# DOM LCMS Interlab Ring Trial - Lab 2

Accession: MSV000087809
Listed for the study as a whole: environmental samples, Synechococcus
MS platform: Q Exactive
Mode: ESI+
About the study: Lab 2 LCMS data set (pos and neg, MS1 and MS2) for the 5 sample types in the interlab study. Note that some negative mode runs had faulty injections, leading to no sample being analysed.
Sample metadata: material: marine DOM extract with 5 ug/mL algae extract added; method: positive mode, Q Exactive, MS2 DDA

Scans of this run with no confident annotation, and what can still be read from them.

{"title": 1, "precursor_charge": "1+", "selected_ion_mz": 232.1184, "retention_time_s": 44, "mz": [58.0654,60.0446,72.0808,73.0842,80.9480,83.0493,84.0808,86.0602,98.0603,140.0708,142.0865,170.0809,204.1230,208.8583,208.9546,214.0712,214.1067,232.1180], "intensity": [3,12,49,27,12,4,4,3,7,5,5,5,3,3,3,3,19,100], "ion": ["C3H8N+","C2H6NO+","C4H10N+","","","C5H7O+","C5H10N+","C4H8NO+","C5H8NO+","C7H10NO2+ loss of C3H8O3","C7H12NO2+ loss of C3H6O3","C8H12NO3+ loss of C2H6O2","C9H18NO4+ loss of CO","","","","C10H16NO4+ loss of H2O","precursor"]}
Ion formula probably C10H18NO5+. The call may need more than this one scan.

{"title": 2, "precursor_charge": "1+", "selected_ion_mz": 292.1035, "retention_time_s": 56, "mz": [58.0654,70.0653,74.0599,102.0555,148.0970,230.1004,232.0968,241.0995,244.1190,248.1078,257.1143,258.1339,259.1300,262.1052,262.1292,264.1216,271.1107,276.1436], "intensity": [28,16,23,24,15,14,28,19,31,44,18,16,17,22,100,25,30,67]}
By mass alone: 148.0970 C6H14NO3+, 102.0555 C4H8NO2+, 74.0599 C3H8NO+, 70.0653 C4H8N+, 58.0654 C3H8N+. Often a marker: 70.0653 (proline immonium); isomers are possible.

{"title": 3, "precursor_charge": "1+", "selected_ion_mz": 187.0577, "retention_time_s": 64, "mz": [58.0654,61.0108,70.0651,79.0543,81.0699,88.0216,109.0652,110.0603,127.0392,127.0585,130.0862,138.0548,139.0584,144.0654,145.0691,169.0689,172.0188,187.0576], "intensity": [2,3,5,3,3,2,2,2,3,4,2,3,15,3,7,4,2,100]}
By mass alone: 110.0603 C6H8NO+.

{"title": 4, "precursor_charge": "1+", "selected_ion_mz": 292.1393, "retention_time_s": 70, "mz": [56.0497,60.0447,70.0652,73.0647,74.0601,84.0448,84.0811,87.0444,95.0495,98.0604,115.0392,116.0708,126.0551,130.0861,251.0471,260.1140,274.1274,292.1401], "intensity": [9,9,14,9,25,11,13,14,11,11,9,37,12,28,15,13,43,100], "ion": ["C3H6N+","C2H6NO+","C4H8N+","C4H9O+","C3H8NO+","C4H6NO+","C5H10N+","C4H7O2+","C6H7O+","C5H8NO+","C5H7O3+","C5H10NO2+","C6H8NO2+","C6H12NO2+","","C11H18NO6+ loss of CH4O","","precursor"]}
Composition C12H22NO7+; not identified further.

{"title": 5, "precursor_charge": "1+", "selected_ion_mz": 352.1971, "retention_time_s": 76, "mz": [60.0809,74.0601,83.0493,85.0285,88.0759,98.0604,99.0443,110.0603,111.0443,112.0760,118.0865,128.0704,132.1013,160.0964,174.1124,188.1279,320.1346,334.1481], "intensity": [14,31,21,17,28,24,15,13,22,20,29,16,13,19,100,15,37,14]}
By mass alone: 118.0865 C5H12NO2+, 112.0760 C6H10NO+, 111.0443 C6H7O2+, 110.0603 C6H8NO+, 99.0443 C5H7O2+, 98.0604 C5H8NO+, 88.0759 C4H10NO+, 85.0285 C4H5O2+, 83.0493 C5H7O+, 74.0601 C3H8NO+, 60.0809 C3H10N+. Often a marker: 85.0285 (the acylcarnitine marker); isomers are possible.

{"title": 6, "precursor_charge": "1+", "selected_ion_mz": 251.1282, "retention_time_s": 100, "mz": [59.0494,95.0494,101.0601,111.0443,122.0725,123.0805,139.0581,165.1026,191.0812,193.0857,205.1221,207.1113,219.1061,233.0926,233.1325,234.1123,251.1294], "intensity": [10,2,37,2,3,43,2,2,2,4,2,3,3,6,5,2,100], "ion": ["C3H7O+","C6H7O+","C5H9O2+","C6H7O2+","","","","","","C11H13O3+ loss of C3H6O","C13H17O2+ loss of CH2O2","","","","","","precursor"]}
Ion C14H19O4+, likely [M+H]+ of C14H18O4; structure open.

{"title": 7, "precursor_charge": "1+", "selected_ion_mz": 274.1291, "retention_time_s": 113, "mz": [84.0810,86.0966,88.0757,97.0652,139.0754,152.0706,154.0862,157.1337,164.0704,171.1012,182.0805,196.0973,200.0915,224.0912,228.1225,238.1071,256.1143,274.1278], "intensity": [13,13,5,5,9,11,6,9,5,5,9,5,14,5,21,11,7,100], "ion": ["C5H10N+","C5H12N+","C4H10NO+","C6H9O+","C8H11O2+","C8H10NO2+","C8H12NO2+","","C9H10NO2+","C9H15O3+","C9H12NO3+ loss of C3H8O3","C10H14NO3+ loss of C2H6O3","C9H14NO4+ loss of C3H6O2","C11H14NO4+ loss of CH6O2","C11H18NO4+ loss of CH2O2","C12H16NO4+ loss of 2 H2O","","precursor"]}
Ion C12H20NO6+, likely [M+H]+ of C12H19NO6; structure open. Class: Carboxylic acids and derivatives.

{"title": 8, "precursor_charge": "1+", "selected_ion_mz": 165.1124, "retention_time_s": 135, "mz": [59.0494,89.0599,103.0757,143.0340], "intensity": [100,24,49,8], "ion": ["C3H7O+","C4H9O2+ loss of C3H8O2","C5H11O2+ loss of C2H6O2",""]}
[M+H]+ of C7H16O4, probably Triethylene glycol monomethyl ether, COCCOCCOCCO. Class: Organooxygen compounds.
Structure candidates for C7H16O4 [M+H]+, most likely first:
  Triethylene glycol monomethyl ether, COCCOCCOCCO 0.74
  not listed 0.26

{"title": 9, "precursor_charge": "1+", "selected_ion_mz": 278.1395, "retention_time_s": 135, "mz": [58.0654,84.0446,102.0917,126.0550,128.0707,136.0394,154.0497,169.0494,186.0761,196.0603,196.0969,228.0854,228.1223,232.0960,246.1339,250.1073,260.1279,278.1394], "intensity": [2,2,3,4,3,2,3,3,2,2,3,2,3,2,6,2,3,100], "ion": ["C3H8N+","C4H6NO+","C5H12NO+","C6H8NO2+","C6H10NO2+","C7H6NO2+","C7H8NO3+","C8H9O4+","C8H12NO4+ loss of C7H8","C9H10NO4+ loss of C6H10","C10H14NO3+ loss of C5H6O","","C11H18NO4+ loss of C4H2","C13H14NO3+ loss of C2H6O","","C13H16NO4+ loss of C2H4","C15H18NO3+ loss of H2O","precursor"]}
Composition C15H20NO4+; not identified further.

{"title": 10, "precursor_charge": "1+", "selected_ion_mz": 237.1239, "retention_time_s": 138, "mz": [111.0444,114.9948,121.0761,123.0804,125.0235,139.0388,175.0156,177.1028,191.1181,192.1020,193.0964,205.0972,219.0796,219.1132,219.1477,220.0964,237.1239], "intensity": [3,2,2,2,2,4,24,6,3,2,2,38,4,13,2,3,100], "ion": ["C6H7O2+","","C7H9N2+","","C6H5O3+","C7H7O3+ loss of C5H10N2","","C10H13N2O+ loss of C2H4O2","C11H15N2O+ loss of CH2O2","C11H14NO2+ loss of CH3NO","C10H13N2O2+ loss of C2H4O","C11H13N2O2+ loss of CH4O","","C12H15N2O2+ loss of H2O","","C12H14NO3+ loss of NH3","precursor"]}
Ion C12H17N2O3+, likely [M+H]+ of C12H16N2O3; structure open.

{"title": 11, "precursor_charge": "1+", "selected_ion_mz": 396.1869, "retention_time_s": 141, "mz": [83.0493,84.0445,86.0966,98.0604,101.0601,110.0716,111.0444,126.0551,138.0549,144.0658,168.0656,170.0926,186.0760,200.0920,204.0868,218.1020,378.1191,379.1539], "intensity": [14,14,28,13,35,27,17,58,70,35,32,100,45,14,53,18,14,15], "ion": ["C5H7O+","C4H6NO+","C5H12N+","C5H8NO+","C5H9O2+","","C6H7O2+","C6H8NO2+","C7H8NO2+","C6H10NO3+","C8H10NO3+","","C8H12NO4+","C9H14NO4+","C8H14NO5+","C9H16NO5+","",""]}
Ion C16H30NO10+, likely [M+H]+ of C16H29NO10; structure open. A better scan would help confirm this.

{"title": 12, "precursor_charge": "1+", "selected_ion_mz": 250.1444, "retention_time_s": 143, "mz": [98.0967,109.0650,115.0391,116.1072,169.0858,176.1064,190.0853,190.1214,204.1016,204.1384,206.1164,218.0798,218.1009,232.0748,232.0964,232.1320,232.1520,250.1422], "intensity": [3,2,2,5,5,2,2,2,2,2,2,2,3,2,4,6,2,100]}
Precursor loses CH2O2 to 204.1384, C2H6O to 204.1016. By mass alone: 116.1072 C6H14NO+, 115.0391 C5H7O3+, 109.0650 C7H9O+, 98.0967 C6H12N+.

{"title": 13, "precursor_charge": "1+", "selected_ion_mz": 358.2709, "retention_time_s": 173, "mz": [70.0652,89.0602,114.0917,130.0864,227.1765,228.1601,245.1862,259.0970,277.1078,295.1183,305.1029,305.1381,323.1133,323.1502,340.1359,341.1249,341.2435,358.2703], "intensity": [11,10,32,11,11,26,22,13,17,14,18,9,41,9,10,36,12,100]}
Composition C18H36N3O4+; not identified further.

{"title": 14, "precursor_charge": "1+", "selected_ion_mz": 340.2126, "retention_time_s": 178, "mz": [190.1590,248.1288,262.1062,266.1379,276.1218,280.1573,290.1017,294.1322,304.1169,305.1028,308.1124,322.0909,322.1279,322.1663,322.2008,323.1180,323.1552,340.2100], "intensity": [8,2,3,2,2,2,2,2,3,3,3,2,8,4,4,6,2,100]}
Probably not a sample metabolite as such: calcium adduct ion, CaC12H34N3O5+.

{"title": 15, "precursor_charge": "1+", "selected_ion_mz": 280.1049, "retention_time_s": 180, "mz": [71.0492,91.0544,111.0443,113.0234,136.0616,180.1380,188.0564,206.0665,206.1537,212.1281,220.0829,234.1118,248.0939,248.1297,262.1081,262.1454,262.1811,280.1047], "intensity": [10,21,11,14,43,16,100,16,9,42,48,9,37,9,21,19,14,92], "ion": ["C4H7O+","C7H7+","C6H7O2+","C5H5O3+","C5H6N5+","","C8H6N5O+ loss of C3H8O3","","","","C9H10N5O2+ loss of C2H4O2","","","","","","","precursor"]}
Ion C11H14N5O4+, likely [M+H]+ of C11H13N5O4; structure open.

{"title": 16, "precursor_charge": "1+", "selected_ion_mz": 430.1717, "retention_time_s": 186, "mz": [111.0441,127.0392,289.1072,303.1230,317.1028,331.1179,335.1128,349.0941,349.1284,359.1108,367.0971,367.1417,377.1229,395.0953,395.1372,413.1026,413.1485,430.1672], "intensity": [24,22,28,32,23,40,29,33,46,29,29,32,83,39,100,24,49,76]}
By mass alone: 127.0392 C6H7O3+, 111.0441 C6H7O2+.

{"title": 17, "precursor_charge": "1+", "selected_ion_mz": 371.2282, "retention_time_s": 196, "mz": [87.0442,89.0599,107.0706,133.0859,177.1122,336.1120,353.1307,354.1181,371.2265], "intensity": [5,100,4,53,14,6,6,8,7], "ion": ["C4H7O2+","C4H9O2+","C4H11O3+","C6H13O3+","C8H17O4+","","","","precursor"]}
[M+H]+ of C16H34O9; best candidate, uncertain: Octaethylene glycol, OCCOCCOCCOCCOCCOCCOCCOCCO.
Structure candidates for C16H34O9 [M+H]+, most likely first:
  Octaethylene glycol, OCCOCCOCCOCCOCCOCCOCCOCCO 0.63
  not listed 0.37

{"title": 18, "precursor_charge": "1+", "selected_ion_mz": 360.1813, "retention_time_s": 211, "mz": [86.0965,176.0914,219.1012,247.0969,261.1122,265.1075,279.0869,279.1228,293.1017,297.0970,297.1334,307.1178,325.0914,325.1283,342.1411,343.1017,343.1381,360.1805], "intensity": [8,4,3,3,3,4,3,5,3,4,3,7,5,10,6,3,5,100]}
By mass alone: 86.0965 C5H12N+. Often a marker: 86.0965 (leucine or isoleucine immonium); isomers are possible.

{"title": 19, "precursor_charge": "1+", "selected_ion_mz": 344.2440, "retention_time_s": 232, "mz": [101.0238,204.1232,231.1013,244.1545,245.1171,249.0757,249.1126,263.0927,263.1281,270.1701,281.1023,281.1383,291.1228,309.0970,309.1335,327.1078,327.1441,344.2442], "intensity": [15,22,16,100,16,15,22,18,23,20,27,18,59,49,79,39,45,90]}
Ion formula probably C18H34NO5+.

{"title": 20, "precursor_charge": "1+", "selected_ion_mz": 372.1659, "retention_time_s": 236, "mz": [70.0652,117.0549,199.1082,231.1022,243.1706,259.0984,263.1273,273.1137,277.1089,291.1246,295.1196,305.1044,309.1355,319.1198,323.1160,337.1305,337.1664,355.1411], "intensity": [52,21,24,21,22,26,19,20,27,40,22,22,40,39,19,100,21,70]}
Ion formula probably C17H26NO8+. This ion alone may not settle the call.

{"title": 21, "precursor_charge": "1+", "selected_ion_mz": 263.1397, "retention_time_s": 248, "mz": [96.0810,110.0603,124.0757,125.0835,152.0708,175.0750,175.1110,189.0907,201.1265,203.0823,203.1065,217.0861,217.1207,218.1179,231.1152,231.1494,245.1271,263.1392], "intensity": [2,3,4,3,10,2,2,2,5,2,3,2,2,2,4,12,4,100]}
Precursor loses CH3NO to 218.1179. By mass alone: 152.0708 C8H10NO2+, 124.0757 C7H10NO+, 110.0603 C6H8NO+, 96.0810 C6H10N+.

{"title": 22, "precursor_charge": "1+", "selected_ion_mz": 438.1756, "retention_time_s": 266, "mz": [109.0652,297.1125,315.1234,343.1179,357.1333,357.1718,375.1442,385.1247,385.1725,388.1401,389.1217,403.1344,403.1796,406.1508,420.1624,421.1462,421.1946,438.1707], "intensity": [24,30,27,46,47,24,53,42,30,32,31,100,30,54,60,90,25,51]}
By mass alone: 109.0652 C7H9O+.

{"title": 23, "precursor_charge": "1+", "selected_ion_mz": 418.1718, "retention_time_s": 289, "mz": [217.0867,263.0929,277.1084,291.0876,305.1031,309.0981,323.1137,337.1297,341.1227,351.1085,351.1455,355.1393,365.1230,365.1613,369.1160,383.1302,383.1720,401.1402], "intensity": [36,46,56,46,60,42,87,57,34,68,40,51,38,51,72,100,35,35], "ion": ["C13H13O3+","","C15H17O5+","C15H15O6+","C16H17O6+","C15H17O7+","C16H19O7+ loss of C2H9NO3","C17H21O7+ loss of CH7NO3","C16H21O8+ loss of C2H7NO2","C17H19O8+ loss of CH9NO2","","C17H23O8+ loss of CH5NO2","C18H21O8+ loss of 2 H2O + NH3","","","","",""]}
Ion C18H28NO10+, likely [M+NH4]+ of C18H24O10; structure open.

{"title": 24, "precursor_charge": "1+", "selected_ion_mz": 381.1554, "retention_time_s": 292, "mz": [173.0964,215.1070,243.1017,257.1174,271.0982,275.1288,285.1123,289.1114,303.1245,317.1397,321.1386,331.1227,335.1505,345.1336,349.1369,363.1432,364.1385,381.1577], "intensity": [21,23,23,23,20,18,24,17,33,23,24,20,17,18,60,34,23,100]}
Precursor loses 2 H2O to 345.1336, CH2O2 to 335.1505, CH2O2 + H2O to 317.1397.

{"title": 25, "precursor_charge": "1+", "selected_ion_mz": 342.1553, "retention_time_s": 331, "mz": [123.0804,140.1069,158.1177,208.0972,222.1126,247.0968,250.1074,264.1234,265.1082,279.1240,282.1340,293.1034,307.1191,307.1553,310.1295,325.1296,325.1661,342.1599], "intensity": [31,38,73,41,40,31,71,55,36,35,64,37,49,82,100,83,73,35], "ion": ["","C8H14NO+","C8H16NO2+","C11H14NO3+","C12H16NO3+","C14H15O4+ loss of C2H9NO3","C13H16NO4+ loss of C3H8O3","C14H18NO4+ loss of C2H6O3","C14H17O5+ loss of C2H7NO2","C15H19O5+ loss of CH5NO2","C14H20NO5+ loss of C2H4O2","C15H17O6+ loss of CH7NO","C16H19O6+ loss of H2O + NH3","","C15H20NO6+ loss of CH4O","C16H21O7+ loss of NH3","",""]}
Ion C16H24NO7+, likely [M+H]+ of C16H23NO7; structure open.
